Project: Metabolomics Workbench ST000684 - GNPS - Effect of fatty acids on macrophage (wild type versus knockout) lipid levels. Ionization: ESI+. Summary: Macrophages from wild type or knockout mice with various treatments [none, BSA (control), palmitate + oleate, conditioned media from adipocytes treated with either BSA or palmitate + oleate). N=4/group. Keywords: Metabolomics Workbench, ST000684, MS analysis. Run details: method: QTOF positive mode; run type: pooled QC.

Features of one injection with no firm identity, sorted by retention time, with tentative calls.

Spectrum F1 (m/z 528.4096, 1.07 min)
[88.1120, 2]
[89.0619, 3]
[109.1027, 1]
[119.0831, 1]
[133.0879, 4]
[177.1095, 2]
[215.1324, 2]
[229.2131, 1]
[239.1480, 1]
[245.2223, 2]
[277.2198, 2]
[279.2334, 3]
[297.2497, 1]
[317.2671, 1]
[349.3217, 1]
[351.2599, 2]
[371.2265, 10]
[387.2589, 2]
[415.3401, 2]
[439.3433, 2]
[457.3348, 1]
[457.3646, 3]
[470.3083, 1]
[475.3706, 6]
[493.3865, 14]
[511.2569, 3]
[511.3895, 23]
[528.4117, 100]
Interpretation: Tentative composition C26H58NO9+. This scan alone may not settle the call.

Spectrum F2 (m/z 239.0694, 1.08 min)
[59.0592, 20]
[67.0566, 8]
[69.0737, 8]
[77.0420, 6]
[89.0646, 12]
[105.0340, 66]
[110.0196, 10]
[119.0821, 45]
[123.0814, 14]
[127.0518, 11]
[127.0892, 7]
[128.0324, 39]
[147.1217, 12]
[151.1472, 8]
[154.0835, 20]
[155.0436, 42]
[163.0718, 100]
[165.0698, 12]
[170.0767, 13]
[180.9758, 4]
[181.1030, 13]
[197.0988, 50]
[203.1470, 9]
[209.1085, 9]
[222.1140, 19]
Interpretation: Tentative composition C15H11O3+. The call may need more than this one scan.

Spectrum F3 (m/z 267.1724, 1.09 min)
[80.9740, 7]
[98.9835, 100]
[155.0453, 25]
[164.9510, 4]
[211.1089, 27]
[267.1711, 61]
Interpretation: Likely Tributyl phosphate, CCCCOP(=O)(OCCCC)OCCCC (C12H27O4P, [M+H]+). Class: Organic phosphoric acids and derivatives. This scan alone may not settle the call.
Chance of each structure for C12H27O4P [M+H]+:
  Tributyl phosphate, CCCCOP(=O)(OCCCC)OCCCC: 0.72
  Triisobutyl phosphate, CC(C)COP(=O)(OCC(C)C)OCC(C)C: 0.05
  not listed: 0.23
Assigned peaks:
  80.9740 H2O3P+
  98.9835 H4O4P+
  211.1089 C8H20O4P+ from *OP(=O)(OCCCC)OCCCC
  267.1711 precursor

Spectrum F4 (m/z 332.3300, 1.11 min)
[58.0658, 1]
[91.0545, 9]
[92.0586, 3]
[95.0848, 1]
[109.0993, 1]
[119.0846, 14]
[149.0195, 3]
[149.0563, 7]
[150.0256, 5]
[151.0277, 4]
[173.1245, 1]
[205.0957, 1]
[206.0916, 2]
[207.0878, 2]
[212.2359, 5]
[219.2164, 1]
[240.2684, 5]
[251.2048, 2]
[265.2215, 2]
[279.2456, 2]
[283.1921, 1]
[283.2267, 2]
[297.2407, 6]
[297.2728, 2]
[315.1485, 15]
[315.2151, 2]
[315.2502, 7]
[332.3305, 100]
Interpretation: Tentative composition C23H42N+.

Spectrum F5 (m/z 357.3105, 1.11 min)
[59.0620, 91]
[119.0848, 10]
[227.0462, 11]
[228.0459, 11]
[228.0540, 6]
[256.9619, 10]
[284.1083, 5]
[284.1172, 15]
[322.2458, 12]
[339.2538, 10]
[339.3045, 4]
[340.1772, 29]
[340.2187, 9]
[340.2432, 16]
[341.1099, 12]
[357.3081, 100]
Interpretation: Tentative composition C20H41N2O3+. Another ion of the same compound would help confirm this.

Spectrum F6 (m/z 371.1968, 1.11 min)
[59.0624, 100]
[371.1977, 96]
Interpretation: Ion formula C21H27N2O4+; adduct and structure open. Another ion of the same compound would help confirm this.

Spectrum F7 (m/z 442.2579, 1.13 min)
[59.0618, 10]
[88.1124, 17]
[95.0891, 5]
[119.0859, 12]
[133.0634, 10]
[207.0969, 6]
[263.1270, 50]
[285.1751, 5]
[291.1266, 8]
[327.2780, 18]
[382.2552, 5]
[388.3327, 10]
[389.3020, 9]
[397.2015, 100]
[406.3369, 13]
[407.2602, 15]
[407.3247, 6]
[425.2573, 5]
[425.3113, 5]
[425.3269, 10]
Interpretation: By mass alone: 119.0859 C9H11+, 88.1124 C5H14N+.

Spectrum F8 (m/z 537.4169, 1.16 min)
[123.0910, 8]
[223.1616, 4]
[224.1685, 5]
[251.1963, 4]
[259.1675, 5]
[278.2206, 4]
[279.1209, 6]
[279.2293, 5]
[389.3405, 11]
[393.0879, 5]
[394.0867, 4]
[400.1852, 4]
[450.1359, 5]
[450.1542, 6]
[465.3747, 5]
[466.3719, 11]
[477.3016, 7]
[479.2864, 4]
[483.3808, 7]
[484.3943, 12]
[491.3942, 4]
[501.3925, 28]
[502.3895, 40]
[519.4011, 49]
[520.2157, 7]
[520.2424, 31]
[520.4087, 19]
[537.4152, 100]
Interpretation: Tentative composition C32H57O6+. This scan alone may not settle the call.

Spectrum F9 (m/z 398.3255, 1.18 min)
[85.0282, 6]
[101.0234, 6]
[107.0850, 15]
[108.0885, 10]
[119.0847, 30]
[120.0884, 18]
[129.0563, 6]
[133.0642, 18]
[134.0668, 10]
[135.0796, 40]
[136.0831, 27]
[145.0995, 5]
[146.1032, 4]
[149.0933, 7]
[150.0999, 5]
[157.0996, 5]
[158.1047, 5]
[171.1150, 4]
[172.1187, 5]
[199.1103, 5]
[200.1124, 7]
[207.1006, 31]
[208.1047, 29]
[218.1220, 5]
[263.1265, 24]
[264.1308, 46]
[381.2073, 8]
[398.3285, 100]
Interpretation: Tentative composition C23H44NO4+.

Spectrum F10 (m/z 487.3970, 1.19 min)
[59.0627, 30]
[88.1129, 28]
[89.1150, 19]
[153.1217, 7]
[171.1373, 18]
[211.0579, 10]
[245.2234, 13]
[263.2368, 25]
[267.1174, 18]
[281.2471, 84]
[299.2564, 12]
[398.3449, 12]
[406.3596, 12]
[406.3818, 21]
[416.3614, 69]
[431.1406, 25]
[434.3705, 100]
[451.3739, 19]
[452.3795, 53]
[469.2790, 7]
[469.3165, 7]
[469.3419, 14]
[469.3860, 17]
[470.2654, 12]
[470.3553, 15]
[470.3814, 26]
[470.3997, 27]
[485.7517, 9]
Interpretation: Losses from the precursor: H2O to 469.3860, 2 H2O to 451.3739.

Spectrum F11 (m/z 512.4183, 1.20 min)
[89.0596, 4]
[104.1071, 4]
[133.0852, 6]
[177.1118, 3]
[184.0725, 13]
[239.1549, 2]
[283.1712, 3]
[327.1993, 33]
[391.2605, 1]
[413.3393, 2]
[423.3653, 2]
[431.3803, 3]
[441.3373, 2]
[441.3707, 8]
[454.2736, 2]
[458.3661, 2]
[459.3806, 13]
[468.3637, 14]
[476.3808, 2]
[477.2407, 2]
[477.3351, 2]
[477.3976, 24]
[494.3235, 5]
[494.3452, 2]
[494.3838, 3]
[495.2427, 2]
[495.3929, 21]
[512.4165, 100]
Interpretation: By mass alone: 104.1071 C5H14NO+, 89.0596 C4H9O2+.

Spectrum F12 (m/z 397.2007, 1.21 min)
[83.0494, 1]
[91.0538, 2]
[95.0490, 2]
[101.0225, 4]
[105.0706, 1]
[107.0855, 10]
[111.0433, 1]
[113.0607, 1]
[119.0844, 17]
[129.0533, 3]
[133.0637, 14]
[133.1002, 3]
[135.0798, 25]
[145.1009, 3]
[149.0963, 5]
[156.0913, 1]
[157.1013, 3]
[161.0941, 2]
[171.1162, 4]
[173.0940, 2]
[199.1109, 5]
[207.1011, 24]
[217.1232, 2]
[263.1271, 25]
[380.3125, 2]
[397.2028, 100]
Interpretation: Tentative composition C24H29O5+.
Chance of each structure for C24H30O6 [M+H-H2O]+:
  Dimethyldibenzylidene sorbitol, Cc1ccc(C2OC3COC(c4ccc(C)c(C)c4)OC3C(C(O)CO)O2)cc1C: 0.10
  Cc1cc(C)cc(C2OC3COC(c4cc(C)cc(C)c4)OC3C(C(O)CO)O2)c1: 0.03
  not listed: 0.87
Assigned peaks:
  83.0494 C5H7O+
  91.0538 C7H7+
  95.0490 C6H7O+
  101.0225 C4H5O3+
  105.0706 C8H9+
  107.0855 C8H11+
  111.0433 C6H7O2+
  119.0844 C9H11+
  133.0637 C9H9O+
  133.1002 C10H13+
  135.0798 C9H11O+
  145.1009 C11H13+
  149.0963 C10H13O+
  157.1013 C12H13+
  171.1162 C13H15+
  199.1109 C14H15O+
  207.1011 C12H15O3+
  263.1271 C15H19O4+
  397.2028 precursor

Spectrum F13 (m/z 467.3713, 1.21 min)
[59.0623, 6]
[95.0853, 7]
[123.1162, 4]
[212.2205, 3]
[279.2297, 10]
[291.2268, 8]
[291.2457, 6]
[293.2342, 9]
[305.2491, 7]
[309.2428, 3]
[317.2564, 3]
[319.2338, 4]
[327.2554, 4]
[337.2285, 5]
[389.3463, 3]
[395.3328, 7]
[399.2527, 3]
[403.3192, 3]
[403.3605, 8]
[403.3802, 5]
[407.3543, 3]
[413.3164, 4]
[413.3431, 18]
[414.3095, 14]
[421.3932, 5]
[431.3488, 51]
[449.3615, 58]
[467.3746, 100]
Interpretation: Losses from the precursor: H2O to 449.3615, 2 H2O to 431.3488. By mass alone: 123.1162 C9H15+, 95.0853 C7H11+.

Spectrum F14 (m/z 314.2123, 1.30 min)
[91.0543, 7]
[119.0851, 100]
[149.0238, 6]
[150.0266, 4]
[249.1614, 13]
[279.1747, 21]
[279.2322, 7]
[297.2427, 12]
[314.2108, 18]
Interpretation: Ion C20H28NO2+, likely [M+NH4]+ of C20H24O2; structure open.
Assigned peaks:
  91.0543 C7H7+
  119.0851 C9H11+
  279.1747 C20H23O+
  314.2108 precursor

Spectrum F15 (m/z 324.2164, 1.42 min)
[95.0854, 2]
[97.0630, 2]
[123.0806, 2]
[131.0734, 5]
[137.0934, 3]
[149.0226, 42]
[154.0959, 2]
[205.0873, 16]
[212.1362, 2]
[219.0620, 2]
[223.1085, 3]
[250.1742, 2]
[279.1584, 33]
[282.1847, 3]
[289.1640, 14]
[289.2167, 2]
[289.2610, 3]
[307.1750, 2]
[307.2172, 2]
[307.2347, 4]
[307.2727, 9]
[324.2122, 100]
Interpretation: Losses from the precursor: C2H7N to 279.1584. By mass alone: 123.0806 C8H11O+.

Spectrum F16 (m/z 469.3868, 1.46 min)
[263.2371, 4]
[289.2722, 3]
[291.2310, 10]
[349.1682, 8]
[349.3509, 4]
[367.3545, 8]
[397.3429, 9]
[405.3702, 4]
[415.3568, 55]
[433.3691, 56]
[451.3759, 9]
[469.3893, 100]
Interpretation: Ion C28H53O5+, likely [M+H]+ of C28H52O5; structure open.
Assigned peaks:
  263.2371 C18H31O+
  289.2722 C17H37O3+
  367.3545 C24H47O2+
  405.3702 C27H49O2+
  415.3568 C28H47O2+
  433.3691 C28H49O3+
  451.3759 C28H51O4+
  469.3893 precursor

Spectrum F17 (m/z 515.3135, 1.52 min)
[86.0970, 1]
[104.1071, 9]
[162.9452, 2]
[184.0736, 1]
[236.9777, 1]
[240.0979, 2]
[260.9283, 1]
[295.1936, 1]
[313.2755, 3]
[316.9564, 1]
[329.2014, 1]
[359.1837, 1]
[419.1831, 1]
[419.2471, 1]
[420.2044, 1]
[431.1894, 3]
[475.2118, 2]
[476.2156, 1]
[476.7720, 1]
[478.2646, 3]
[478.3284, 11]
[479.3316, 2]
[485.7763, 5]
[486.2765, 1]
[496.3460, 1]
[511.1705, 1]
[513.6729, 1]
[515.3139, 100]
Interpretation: By mass alone: 104.1071 C5H14NO+, 86.0970 C5H12N+. Possible markers: 104.1071 (choline).

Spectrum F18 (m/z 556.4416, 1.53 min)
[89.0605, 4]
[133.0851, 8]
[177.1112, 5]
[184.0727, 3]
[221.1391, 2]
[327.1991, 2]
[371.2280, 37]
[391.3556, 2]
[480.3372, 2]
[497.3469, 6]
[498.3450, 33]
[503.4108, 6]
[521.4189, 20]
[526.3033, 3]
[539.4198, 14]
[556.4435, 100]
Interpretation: [M+NH4]+ of C28H58O9; a weak lead is Octaethylene glycol monododecyl ether, CCCCCCCCCCCCOCCOCCOCCOCCOCCOCCOCCOCCO or something close to it.

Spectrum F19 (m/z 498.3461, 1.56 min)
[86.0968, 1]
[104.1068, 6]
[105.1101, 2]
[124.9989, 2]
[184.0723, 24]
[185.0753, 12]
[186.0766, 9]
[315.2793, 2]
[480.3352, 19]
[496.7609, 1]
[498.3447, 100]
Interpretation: Tentative composition C24H51NO7P+. Class: Glycerophospholipids. The selected precursor is its M+2 isotope peak.
